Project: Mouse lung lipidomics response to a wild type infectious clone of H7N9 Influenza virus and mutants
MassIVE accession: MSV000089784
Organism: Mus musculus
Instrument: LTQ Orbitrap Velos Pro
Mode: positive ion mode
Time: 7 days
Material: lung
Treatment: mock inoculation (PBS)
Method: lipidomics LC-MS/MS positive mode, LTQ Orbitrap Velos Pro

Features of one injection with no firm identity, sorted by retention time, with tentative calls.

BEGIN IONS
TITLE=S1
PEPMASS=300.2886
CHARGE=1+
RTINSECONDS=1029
95.085 6 C7H11+
98.096 4 C6H12N+
169.026 5
182.164 4
201.016 5
229.046 9
234.899 4
240.100 7
252.267 27 C17H34N+ loss of CH4O2
258.899 4
264.267 19 C18H34N+ loss of 2 H2O
266.089 13
282.278 100 C18H36NO+ loss of H2O
298.105 30
END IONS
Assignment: Ion C18H38NO2+, likely [M+H]+ of C18H37NO2; structure open.

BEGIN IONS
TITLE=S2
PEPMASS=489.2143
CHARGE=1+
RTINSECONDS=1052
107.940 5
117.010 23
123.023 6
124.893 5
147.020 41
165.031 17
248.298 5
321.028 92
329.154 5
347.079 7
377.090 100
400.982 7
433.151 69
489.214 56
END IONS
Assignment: Mass differences fit C4H8 to 433.151. Tentative formulas, best first: C28H35NaO4P+ 0.14.

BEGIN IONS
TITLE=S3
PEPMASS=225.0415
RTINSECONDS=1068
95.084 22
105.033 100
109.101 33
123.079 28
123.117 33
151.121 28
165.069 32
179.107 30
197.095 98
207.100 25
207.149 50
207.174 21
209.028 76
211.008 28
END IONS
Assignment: Unassigned.

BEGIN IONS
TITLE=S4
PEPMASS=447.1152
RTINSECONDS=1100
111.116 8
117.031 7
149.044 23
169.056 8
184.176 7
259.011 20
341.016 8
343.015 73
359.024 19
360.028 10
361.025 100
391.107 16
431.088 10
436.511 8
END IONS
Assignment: Fragments with one fitting formula: 111.116 C8H15+.

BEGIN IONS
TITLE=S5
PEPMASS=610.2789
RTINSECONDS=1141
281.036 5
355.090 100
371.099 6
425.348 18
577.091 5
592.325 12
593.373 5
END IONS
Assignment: Reads as siloxane background ion. A better scan would help confirm this.

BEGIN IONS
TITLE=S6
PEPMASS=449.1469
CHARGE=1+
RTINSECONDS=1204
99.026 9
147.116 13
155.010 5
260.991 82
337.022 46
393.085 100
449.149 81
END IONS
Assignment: Mass differences fit C4H8 to 393.085. Fragments with one fitting formula: 147.116 C11H15+. Tentative formulas, best first: C20H25N4O6S+ 0.35.

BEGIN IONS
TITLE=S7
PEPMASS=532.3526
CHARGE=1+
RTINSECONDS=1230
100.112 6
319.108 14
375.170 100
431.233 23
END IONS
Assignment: Fragments with one fitting formula: 100.112 C6H14N+. Tentative formulas, best first: C31H51NO4P+ 0.16.

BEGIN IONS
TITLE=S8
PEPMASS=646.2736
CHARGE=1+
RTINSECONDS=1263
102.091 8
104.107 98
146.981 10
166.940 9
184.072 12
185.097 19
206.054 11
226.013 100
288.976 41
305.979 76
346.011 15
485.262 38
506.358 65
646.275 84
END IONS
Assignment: Fragments with one fitting formula: 104.107 C5H14NO+, 102.091 C5H12NO+.

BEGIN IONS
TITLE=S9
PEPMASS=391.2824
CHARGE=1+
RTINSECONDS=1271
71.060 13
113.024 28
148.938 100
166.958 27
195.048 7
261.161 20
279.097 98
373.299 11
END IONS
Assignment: Fragments with one fitting formula: 113.024 C5H5O3+, 71.060 C3H7N2+.

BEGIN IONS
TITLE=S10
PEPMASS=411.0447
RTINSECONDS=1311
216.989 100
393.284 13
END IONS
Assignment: Tentative formulas, best first: C22H12NaO7+ 0.20.

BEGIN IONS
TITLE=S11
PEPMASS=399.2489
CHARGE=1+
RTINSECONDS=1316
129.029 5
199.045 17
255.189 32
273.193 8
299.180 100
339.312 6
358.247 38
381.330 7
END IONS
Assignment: Best ion formula, uncertain: C18H40O7P+. A better scan would help confirm this. Much of the strong signal is not assigned to this ion.

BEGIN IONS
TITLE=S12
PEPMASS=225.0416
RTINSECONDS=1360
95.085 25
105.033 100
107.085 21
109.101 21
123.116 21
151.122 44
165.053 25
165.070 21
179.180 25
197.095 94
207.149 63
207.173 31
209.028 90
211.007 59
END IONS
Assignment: Unknown.

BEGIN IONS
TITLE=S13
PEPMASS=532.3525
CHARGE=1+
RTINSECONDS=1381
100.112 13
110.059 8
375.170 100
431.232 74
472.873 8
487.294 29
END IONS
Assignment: Mass differences fit C2H7N to 487.294. Fragments with one fitting formula: 110.059 C6H8NO+, 100.112 C6H14N+.

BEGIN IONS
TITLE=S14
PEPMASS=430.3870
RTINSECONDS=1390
311.293 100 C20H39O2+
360.027 4
430.387 76 precursor
END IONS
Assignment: Best ion formula, uncertain: C25H52NO4+.

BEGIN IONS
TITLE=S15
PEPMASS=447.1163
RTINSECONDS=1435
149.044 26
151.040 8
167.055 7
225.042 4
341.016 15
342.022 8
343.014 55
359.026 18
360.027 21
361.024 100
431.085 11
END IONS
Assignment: No confident match or formula.

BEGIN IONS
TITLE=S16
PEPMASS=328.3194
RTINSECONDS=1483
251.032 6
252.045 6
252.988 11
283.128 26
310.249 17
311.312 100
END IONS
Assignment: Best ion formula, uncertain: C20H42NO2+. Much of the strong signal is not assigned to this ion.

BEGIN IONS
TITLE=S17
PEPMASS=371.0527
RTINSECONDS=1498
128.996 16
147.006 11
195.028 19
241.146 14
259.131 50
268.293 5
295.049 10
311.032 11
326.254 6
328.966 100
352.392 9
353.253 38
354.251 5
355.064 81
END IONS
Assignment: Reads as metal adduct ion. A better scan would help confirm this.

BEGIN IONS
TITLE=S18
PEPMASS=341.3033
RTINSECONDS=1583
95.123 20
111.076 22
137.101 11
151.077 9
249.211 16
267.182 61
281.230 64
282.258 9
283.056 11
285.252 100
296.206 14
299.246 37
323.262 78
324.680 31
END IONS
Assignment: Composition C21H41O3+; not identified further. A better scan would help confirm this. Much of the strong signal is not assigned to this ion.

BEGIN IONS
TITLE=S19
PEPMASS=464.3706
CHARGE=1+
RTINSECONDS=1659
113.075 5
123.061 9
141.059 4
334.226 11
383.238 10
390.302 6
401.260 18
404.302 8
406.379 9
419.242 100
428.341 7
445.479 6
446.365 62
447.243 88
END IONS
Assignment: Best ion formula, uncertain: C28H50NO4+. A better scan would help confirm this. Much of the strong signal is not assigned to this ion.

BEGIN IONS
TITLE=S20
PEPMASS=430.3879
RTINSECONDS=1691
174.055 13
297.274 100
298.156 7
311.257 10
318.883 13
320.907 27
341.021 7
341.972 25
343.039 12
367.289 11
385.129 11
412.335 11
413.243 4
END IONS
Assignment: Composition C25H52NO4+; not identified further. A better scan would help confirm this. Much of the strong signal is not assigned to this ion.

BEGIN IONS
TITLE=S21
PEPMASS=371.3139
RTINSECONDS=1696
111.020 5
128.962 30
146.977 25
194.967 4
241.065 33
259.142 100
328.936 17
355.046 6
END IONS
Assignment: Composition C22H43O4+; not identified further. A better scan would help confirm this. Much of the strong signal is not assigned to this ion.

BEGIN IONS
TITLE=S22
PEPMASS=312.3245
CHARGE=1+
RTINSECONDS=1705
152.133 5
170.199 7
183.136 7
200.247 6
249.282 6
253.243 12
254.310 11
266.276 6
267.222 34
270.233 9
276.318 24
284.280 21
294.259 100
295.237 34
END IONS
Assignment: Best ion formula, uncertain: C20H42NO+. Much of the strong signal is not assigned to this ion.

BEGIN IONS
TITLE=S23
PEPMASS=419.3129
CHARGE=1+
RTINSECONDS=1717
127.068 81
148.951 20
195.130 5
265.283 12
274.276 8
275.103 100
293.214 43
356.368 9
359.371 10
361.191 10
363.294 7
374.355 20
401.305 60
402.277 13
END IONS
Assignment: Best ion formula, uncertain: C26H43O4+. Much of the strong signal is not assigned to this ion.

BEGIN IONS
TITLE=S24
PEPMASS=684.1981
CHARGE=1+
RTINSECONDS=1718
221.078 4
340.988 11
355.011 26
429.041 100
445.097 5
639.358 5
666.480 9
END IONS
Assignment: Reads as siloxane background ion. A better scan would help confirm this.

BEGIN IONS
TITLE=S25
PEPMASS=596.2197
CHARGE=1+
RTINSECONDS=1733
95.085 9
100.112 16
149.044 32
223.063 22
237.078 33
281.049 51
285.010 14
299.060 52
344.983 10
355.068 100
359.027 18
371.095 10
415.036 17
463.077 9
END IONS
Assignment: Fragments with one fitting formula: 149.044 C5H9O5+, 100.112 C6H14N+, 95.085 C7H11+.

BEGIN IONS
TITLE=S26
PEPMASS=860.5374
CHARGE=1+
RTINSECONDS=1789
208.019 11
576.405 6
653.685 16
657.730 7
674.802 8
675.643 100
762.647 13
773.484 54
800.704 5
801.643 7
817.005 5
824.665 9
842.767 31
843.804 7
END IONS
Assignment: Best ion formula, uncertain: C48H79NO10P+. This ion alone may not settle the call. Much of the strong signal is not assigned to this ion.

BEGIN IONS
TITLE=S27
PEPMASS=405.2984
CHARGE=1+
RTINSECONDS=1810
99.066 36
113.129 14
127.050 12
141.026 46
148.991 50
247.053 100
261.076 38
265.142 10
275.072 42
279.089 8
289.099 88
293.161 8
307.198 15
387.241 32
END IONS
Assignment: Fragments with one fitting formula: 127.050 C5H7N2O2+, 99.066 C3H7N4+.

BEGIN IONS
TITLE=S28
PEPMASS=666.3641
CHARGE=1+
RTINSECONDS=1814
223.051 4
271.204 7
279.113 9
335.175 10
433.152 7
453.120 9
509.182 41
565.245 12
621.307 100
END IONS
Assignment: Mass differences fit C2H7N to 621.307. Tentative formulas, best first: C29H57NNaO14+ 0.17.

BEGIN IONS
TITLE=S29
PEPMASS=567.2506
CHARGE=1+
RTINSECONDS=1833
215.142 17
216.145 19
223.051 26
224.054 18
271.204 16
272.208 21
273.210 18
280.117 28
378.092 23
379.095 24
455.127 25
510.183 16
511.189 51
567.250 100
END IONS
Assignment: Mass differences fit C4H8 to 511.189.
